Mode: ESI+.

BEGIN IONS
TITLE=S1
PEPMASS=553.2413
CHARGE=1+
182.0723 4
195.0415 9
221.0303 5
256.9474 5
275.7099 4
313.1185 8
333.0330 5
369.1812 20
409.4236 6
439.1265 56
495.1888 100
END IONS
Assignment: Ranked ion formulas (unconfirmed): C32H33N4O5+ (78% of fragment height). It comes off at 261 s.

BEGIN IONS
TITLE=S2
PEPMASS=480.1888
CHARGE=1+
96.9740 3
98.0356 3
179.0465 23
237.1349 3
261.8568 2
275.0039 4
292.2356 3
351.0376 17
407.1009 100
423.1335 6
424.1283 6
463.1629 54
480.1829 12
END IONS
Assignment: Losses from the precursor: NH3 to 463.1629. It comes off at 263 s.

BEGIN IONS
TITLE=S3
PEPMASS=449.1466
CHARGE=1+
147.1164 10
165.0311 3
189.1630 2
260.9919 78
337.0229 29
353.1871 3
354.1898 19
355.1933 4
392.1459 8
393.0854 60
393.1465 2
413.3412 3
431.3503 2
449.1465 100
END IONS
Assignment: Losses from the precursor: C4H8 to 393.0854. Small ions: 147.1164 C11H15+. It comes off at 283 s.

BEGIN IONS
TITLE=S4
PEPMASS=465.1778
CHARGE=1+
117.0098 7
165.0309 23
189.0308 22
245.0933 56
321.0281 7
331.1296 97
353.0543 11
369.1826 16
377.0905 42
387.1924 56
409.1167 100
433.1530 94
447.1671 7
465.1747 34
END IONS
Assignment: Losses from the precursor: CH4O to 433.1530, C4H8 to 409.1167. Ranked ion formulas (unconfirmed): C20H35O8P2+ (100% of fragment height). Top candidate: [M+H]+ of C20H34O8P2. Under C20H35O8P2+: fragment formulas: 447.1671 C20H33O7P2+, 433.1530 C19H31O7P2+, 409.1167 C16H27O8P2+, 377.0905 C15H23O7P2+, 369.1826 C19H30O5P+, 353.0543 C12H19O8P2+, 321.0281 C11H15O7P2+, 245.0933 C11H18O4P+, 189.0308 C7H10O4P+, 165.0309 C5H10O4P+. It comes off at 272 s.

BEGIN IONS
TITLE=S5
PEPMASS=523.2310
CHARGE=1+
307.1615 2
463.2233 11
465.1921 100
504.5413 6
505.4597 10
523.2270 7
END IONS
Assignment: Ranked ion formulas (unconfirmed): C31H31N4O4+ (48% of fragment height). It comes off at 260 s.

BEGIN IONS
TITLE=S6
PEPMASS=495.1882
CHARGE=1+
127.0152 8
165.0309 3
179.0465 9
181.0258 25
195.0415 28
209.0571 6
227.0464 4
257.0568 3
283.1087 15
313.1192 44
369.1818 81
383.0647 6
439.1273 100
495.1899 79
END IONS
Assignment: Losses from the precursor: C4H8 to 439.1273. Ranked ion formulas (unconfirmed): C21H37O9P2+ (100% of fragment height). Top candidate: [M+H]+ of C21H36O9P2. Under C21H37O9P2+: assigned ions: 439.1273 C17H29O9P2+, 383.0647 C13H21O9P2+, 369.1818 C19H30O5P+, 313.1192 C15H22O5P+, 283.1087 C14H20O4P+, 227.0464 C10H12O4P+, 209.0571 C7H14O5P+, 195.0415 C6H12O5P+, 181.0258 C5H10O5P+, 179.0465 C6H12O4P+, 127.0152 C2H8O4P+. It comes off at 268 s.

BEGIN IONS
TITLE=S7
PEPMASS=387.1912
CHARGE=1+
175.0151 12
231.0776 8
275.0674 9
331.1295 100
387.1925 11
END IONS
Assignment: Best ion formula, uncertain: C21H32KO4+. Another ion of the same compound would help confirm this. Estimated probability 0.60. It comes off at 269 s.
Peak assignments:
m/z 175.0151 C8H8KO2+
m/z 231.0776 C12H16KO2+
m/z 275.0674 C13H16KO4+
m/z 331.1295 C17H24KO4+
m/z 387.1925 C21H32KO4+ precursor

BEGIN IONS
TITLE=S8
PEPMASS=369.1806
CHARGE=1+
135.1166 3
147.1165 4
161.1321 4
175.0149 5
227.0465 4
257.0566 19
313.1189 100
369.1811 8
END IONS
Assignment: Best ion formula, uncertain: C21H25N2O4+. This scan alone may not settle the call. It comes off at 286 s.

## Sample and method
Source: Homo sapiens
MS platform: LTQ Velos ETD
Preparation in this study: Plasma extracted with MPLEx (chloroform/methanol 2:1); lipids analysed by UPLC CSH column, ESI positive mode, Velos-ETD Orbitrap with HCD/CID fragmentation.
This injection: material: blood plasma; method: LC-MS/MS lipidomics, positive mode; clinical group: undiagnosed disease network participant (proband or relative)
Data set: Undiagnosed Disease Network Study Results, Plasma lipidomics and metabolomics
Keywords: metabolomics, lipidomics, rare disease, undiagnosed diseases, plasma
